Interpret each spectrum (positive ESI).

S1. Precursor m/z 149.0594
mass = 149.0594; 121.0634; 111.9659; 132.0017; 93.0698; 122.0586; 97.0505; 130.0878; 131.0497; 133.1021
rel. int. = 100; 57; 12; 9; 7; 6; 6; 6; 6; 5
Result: Ion C9H9O2+, likely [M+H]+ of C9H8O2; structure open. Elutes at 159 s.

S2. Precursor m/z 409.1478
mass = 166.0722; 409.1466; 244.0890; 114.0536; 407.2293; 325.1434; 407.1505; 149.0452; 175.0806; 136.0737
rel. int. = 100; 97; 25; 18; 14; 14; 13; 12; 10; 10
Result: Low-mass fragments fit 149.0452 C6H5N4O+. No confident formula. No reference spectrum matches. Elutes at 112 s.

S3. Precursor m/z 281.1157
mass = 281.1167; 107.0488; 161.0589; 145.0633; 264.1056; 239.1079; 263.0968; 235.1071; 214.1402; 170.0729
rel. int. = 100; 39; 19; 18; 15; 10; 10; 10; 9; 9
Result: Tentative composition C18H17O3+. This scan alone may not settle the call. Elutes at 190 s.

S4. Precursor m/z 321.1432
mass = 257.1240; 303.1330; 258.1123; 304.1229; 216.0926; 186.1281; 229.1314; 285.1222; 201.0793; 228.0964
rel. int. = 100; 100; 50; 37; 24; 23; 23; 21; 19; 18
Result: Tentative composition C16H21N2O5+. Elutes at 199 s.

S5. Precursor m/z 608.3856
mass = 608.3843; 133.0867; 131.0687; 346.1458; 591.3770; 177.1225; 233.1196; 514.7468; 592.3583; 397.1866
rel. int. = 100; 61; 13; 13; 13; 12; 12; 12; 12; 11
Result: No confident formula. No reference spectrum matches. Elutes at 179 s.

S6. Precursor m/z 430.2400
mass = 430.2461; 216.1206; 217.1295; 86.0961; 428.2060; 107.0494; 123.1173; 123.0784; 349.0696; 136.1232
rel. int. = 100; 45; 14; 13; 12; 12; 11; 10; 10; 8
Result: Low-mass fragments fit 107.0494 C7H7O+, 86.0961 C5H12N+. Often a marker: 86.0961 (leucine or isoleucine immonium); isomers are possible. No confident formula. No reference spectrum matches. Elutes at 180 s.

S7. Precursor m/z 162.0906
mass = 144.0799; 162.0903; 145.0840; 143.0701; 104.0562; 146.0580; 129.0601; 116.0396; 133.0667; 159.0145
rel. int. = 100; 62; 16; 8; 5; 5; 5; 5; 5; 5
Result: Losses from the precursor: H2O to 144.0799. Low-mass fragments fit 144.0799 C10H10N+. Ranked ion formulas (unconfirmed): C10H12NO+ (33% of fragment height). The first would be C10H11NO as [M+H]+. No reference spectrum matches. Elutes at 188 s.

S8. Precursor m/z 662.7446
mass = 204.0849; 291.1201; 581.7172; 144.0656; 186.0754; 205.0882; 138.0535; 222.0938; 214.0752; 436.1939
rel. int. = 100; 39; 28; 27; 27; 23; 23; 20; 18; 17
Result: Low-mass fragments fit 144.0656 C6H10NO3+. No confident formula. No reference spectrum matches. Elutes at 104 s.

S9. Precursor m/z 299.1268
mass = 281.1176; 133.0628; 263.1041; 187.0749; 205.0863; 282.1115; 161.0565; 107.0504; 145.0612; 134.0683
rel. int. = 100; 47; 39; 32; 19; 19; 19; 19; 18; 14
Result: [M+H]+ of C18H18O4; best candidate, uncertain: Enterolactone, O=C1OCC(Cc2cccc(O)c2)C1Cc1cccc(O)c1. Elutes at 190 s.

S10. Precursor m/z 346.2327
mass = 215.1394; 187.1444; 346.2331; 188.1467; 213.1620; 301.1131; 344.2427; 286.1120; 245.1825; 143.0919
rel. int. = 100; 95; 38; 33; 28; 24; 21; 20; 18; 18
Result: Tentative composition C16H32N3O5+. Much of the strong signal is not assigned to this ion. Elutes at 169 s.

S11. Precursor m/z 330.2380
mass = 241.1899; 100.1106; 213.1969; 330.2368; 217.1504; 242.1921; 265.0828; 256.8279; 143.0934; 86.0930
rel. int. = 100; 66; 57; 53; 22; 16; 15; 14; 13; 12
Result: Tentative composition C16H32N3O4+. Elutes at 185 s.

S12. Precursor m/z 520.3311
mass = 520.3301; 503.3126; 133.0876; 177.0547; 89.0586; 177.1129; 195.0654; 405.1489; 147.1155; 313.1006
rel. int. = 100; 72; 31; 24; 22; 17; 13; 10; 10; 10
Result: Tentative composition C22H50NO12+. Elutes at 166 s.

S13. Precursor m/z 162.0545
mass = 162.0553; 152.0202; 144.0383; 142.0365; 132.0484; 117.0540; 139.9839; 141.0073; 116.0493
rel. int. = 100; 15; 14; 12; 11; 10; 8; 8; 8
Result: Composition C9H8NO2+; not identified further. Elutes at 144 s.

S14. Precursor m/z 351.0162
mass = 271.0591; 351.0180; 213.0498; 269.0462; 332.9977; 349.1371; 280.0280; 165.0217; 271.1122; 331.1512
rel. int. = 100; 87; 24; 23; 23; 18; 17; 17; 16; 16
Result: Losses from the precursor: SO3 to 271.0591. No confident formula. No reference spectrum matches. Elutes at 154 s.

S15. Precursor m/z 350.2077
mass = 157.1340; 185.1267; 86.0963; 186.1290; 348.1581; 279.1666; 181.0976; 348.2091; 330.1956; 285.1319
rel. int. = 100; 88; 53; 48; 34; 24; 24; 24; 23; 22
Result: Low-mass fragments fit 86.0963 C5H12N+. Often a marker: 86.0963 (leucine or isoleucine immonium); isomers are possible. No confident formula. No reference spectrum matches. Elutes at 185 s.

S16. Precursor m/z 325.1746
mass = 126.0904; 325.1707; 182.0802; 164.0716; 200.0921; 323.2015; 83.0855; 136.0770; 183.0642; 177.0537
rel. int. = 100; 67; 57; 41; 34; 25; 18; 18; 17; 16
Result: Low-mass fragments fit 83.0855 C6H11+. No confident formula. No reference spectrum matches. Elutes at 168 s.

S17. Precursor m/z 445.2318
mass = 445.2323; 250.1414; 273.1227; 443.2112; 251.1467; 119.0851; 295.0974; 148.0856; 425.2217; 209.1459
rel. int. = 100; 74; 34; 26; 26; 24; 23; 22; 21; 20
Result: Composition C24H33N2O6+; not identified further. This scan alone may not settle the call. Elutes at 203 s.

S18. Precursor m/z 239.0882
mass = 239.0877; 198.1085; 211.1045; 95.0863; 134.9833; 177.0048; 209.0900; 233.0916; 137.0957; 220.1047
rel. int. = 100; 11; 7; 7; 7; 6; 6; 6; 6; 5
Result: Low-mass fragments fit 137.0957 C9H13O+. No confident formula. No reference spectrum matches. Elutes at 166 s.

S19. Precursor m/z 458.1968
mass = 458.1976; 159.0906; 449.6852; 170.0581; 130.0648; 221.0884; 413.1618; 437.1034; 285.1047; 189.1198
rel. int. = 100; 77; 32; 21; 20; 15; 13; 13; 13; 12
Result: Low-mass fragments fit 159.0906 C10H11N2+, 130.0648 C9H8N+. Often a marker: 159.0906 (tryptophan immonium), 130.0648 (indole methylene); isomers are possible. No confident formula. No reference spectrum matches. Elutes at 173 s.

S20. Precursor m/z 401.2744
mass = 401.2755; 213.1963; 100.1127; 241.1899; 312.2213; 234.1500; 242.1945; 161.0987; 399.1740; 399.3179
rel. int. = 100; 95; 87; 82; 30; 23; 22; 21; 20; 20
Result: No confident formula. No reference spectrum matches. Elutes at 199 s.

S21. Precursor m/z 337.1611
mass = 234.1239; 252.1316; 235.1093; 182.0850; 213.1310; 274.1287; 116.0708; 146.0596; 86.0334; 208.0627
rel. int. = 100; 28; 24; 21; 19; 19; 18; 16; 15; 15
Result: Low-mass fragments fit 116.0708 C5H10NO2+. No confident formula. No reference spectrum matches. Elutes at 124 s.

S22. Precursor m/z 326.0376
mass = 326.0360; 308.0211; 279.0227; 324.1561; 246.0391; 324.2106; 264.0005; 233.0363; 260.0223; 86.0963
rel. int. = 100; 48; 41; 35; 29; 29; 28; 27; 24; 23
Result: Tentative composition C11H12N5O3S2+. Elutes at 120 s.

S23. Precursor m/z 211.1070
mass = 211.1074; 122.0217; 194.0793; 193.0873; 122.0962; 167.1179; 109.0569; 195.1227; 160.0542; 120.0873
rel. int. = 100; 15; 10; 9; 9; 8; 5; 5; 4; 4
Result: Tentative composition C10H15N2O3+. Elutes at 119 s.

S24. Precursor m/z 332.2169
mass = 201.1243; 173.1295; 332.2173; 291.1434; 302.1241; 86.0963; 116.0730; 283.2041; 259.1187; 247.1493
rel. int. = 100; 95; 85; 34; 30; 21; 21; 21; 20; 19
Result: Low-mass fragments fit 86.0963 C5H12N+. Often a marker: 86.0963 (leucine or isoleucine immonium); isomers are possible. No confident formula. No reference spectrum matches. Elutes at 160 s.

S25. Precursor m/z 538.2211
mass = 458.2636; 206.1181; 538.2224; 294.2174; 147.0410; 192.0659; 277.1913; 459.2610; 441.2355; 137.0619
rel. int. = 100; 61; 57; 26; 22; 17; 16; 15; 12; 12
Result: Losses from the precursor: SO3 to 458.2636. No confident formula. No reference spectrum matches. Elutes at 145 s.

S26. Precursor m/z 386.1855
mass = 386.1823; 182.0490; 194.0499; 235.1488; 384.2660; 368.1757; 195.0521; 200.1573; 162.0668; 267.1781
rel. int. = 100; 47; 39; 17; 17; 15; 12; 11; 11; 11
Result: Losses from the precursor: H2O to 368.1757. No confident formula. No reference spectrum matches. Elutes at 179 s.

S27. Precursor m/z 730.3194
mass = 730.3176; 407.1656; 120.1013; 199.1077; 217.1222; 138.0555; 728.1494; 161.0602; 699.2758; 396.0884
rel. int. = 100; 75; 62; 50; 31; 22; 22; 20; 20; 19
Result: Losses from the precursor: CH5N to 699.2758. Low-mass fragments fit 120.1013 C5H14NO2+. No confident formula. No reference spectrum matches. Elutes at 103 s.

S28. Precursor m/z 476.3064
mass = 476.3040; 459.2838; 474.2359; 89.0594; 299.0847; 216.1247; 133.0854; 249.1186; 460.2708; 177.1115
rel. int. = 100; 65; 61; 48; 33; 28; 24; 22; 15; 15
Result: Tentative composition C20H46NO11+. Elutes at 158 s.

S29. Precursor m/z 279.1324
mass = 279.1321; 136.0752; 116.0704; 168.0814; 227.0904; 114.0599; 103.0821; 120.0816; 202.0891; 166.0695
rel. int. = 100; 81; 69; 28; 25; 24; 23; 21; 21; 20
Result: Low-mass fragments fit 136.0752 C8H10NO+, 116.0704 C5H10NO2+. Often a marker: 136.0752 (tyrosine immonium); isomers are possible. No confident formula. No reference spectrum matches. Elutes at 108 s.

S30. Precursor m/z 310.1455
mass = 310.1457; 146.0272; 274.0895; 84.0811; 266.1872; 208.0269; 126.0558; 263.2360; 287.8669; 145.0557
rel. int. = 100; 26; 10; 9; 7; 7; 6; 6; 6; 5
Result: Low-mass fragments fit 84.0811 C5H10N+. Often a marker: 84.0811 (lysine or pipecolate immonium); isomers are possible. No confident formula. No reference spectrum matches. Elutes at 127 s.

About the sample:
Species: Mus musculus
MS platform: maXis
Health: autism spectrum disorder model
Dataset: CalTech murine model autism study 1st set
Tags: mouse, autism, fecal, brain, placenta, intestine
